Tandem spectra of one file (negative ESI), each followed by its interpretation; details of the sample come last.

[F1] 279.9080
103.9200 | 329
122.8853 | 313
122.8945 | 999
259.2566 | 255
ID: Reads as inorganic or metal-containing ion. The spectrum may be mixed. Retention 2.3 min. CE 40.

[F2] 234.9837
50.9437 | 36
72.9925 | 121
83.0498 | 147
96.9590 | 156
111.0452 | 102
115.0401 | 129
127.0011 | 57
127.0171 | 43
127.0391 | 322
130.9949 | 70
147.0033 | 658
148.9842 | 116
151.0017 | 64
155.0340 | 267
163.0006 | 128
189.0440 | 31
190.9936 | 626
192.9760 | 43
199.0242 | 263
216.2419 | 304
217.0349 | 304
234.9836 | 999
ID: Mass differences fit CO2 to 190.9936. No formula scored well. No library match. The spectrum may be mixed. Retention 2.3 min. CE 40.

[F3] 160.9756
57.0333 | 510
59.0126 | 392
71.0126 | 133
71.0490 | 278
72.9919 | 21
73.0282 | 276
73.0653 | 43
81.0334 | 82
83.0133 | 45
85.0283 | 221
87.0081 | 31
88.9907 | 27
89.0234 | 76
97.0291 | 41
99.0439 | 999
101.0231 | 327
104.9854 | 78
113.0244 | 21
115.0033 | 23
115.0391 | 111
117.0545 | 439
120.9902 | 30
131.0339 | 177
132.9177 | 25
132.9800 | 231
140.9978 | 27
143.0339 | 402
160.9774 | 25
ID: No formula scored well. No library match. The spectrum may be mixed. Retention 2.3 min. CE 40.

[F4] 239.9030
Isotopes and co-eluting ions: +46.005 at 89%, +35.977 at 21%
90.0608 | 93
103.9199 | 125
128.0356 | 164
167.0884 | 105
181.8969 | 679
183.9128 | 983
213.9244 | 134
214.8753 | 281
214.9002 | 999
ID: Reads as inorganic or metal-containing ion. A better scan would help confirm this. Retention 2.4 min. CE 40.

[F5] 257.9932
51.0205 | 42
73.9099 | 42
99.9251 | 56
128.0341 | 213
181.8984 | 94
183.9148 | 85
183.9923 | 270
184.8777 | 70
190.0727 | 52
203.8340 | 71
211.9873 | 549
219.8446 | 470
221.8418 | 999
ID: Mass differences fit CH2O2 to 211.9873. No formula scored well. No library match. The spectrum may be mixed. Retention 2.3 min. CE 40.

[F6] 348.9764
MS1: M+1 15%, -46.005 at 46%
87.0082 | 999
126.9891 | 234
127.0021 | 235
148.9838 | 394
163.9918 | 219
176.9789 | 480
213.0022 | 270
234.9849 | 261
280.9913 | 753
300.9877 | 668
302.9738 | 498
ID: No formula scored well. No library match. Retention 2.3 min. CE 40.

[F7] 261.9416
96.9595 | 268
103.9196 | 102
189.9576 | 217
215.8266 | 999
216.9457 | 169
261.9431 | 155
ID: Reads as inorganic or metal-containing ion. Retention 2.3 min. CE 40.

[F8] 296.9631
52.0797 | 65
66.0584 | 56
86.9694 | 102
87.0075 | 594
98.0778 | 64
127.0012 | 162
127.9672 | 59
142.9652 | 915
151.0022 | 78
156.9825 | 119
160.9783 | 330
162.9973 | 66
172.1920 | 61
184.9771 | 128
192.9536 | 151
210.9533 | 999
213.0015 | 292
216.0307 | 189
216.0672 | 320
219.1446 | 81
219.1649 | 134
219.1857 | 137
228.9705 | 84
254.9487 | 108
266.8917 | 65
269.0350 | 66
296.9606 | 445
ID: Reads as inorganic or metal-containing ion. The spectrum may be mixed. Retention 2.3 min. CE 40.

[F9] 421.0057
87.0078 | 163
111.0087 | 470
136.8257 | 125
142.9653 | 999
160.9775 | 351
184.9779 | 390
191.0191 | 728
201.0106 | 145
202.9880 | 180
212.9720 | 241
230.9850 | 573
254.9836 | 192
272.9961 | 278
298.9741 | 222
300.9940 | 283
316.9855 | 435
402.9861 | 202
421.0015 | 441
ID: No formula scored well. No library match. The spectrum may be mixed. Retention 2.3 min. CE 40.

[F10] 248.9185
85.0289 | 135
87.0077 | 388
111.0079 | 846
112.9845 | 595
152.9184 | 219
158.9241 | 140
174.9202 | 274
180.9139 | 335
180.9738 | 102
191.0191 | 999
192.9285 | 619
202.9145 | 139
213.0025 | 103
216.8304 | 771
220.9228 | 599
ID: Reads as inorganic or metal-containing ion. A better scan would help confirm this. The spectrum may be mixed. Retention 2.3 min. CE 40.

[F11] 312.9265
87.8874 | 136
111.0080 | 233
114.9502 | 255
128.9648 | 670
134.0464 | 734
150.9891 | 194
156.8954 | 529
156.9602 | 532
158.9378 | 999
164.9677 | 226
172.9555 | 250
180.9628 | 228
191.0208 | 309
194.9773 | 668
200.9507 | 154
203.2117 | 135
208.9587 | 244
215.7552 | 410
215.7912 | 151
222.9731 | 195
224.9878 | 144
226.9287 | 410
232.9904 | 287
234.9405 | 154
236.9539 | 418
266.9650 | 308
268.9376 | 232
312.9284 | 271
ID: Reads as inorganic or metal-containing ion. The spectrum may be mixed. Retention 2.3 min. CE 40.

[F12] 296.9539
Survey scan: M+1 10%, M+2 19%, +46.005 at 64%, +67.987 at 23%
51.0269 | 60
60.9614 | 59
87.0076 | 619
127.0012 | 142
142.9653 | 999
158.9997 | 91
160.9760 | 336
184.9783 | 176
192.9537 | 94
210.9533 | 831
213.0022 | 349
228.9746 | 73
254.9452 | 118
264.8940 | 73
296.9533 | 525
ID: Reads as inorganic or metal-containing ion. Retention 2.3 min. CE 40.

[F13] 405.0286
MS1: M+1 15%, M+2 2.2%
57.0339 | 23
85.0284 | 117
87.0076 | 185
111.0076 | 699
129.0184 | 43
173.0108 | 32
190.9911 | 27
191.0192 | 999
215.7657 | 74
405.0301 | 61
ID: No formula scored well. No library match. Retention 2.3 min. CE 40.

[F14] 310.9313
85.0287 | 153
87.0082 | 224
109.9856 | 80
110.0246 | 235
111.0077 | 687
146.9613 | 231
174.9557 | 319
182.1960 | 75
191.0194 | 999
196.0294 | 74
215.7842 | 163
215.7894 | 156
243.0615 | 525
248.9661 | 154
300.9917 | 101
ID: Reads as inorganic or metal-containing ion. A better scan would help confirm this. The spectrum may be mixed. Retention 2.3 min. CE 40.

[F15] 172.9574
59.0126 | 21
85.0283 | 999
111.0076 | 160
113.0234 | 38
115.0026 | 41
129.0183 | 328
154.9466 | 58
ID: No formula scored well. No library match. The spectrum may be mixed. Retention 2.4 min. CE 40.

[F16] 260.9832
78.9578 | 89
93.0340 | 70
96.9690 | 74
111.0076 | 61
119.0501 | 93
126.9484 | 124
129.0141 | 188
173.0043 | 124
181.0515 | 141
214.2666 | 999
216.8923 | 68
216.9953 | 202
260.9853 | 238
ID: No formula scored well. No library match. The spectrum may be mixed. Retention 2.3 min. CE 40.

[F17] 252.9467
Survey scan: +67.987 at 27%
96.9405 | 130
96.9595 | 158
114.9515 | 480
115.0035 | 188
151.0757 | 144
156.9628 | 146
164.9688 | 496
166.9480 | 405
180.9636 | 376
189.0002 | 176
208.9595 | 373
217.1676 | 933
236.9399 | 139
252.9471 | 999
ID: Reads as inorganic or metal-containing ion. Retention 2.3 min. CE 40.

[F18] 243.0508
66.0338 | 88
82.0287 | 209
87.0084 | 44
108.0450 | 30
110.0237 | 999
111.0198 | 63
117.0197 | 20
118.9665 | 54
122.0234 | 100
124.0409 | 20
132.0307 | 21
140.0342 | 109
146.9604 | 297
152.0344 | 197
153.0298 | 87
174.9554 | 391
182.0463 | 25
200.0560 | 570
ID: Best ion formula, uncertain: C10H11O7-. This ion alone may not settle the call. Some main peaks are unassigned, so the spectrum may be mixed. The spectrum may be mixed. Retention 2.3 min. CE 40.

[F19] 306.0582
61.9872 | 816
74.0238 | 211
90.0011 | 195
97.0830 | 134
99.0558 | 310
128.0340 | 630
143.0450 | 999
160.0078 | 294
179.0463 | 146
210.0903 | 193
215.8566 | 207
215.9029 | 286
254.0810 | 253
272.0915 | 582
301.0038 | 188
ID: No formula scored well. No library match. The spectrum may be mixed. Retention 2.4 min. CE 40.

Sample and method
Organism or sample type: Triticum aestivum
Mass spectrometer: Thermo Q Exactive HF-X Orbitrap
Preparation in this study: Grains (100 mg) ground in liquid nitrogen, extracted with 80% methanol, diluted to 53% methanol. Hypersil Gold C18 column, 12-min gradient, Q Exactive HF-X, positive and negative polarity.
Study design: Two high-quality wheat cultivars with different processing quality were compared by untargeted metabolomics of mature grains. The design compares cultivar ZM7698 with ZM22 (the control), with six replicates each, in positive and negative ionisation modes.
Material: grain
Extract: 80% methanol
Strain: Zhengmai 7698
Method: negative polarity, C18
Dataset: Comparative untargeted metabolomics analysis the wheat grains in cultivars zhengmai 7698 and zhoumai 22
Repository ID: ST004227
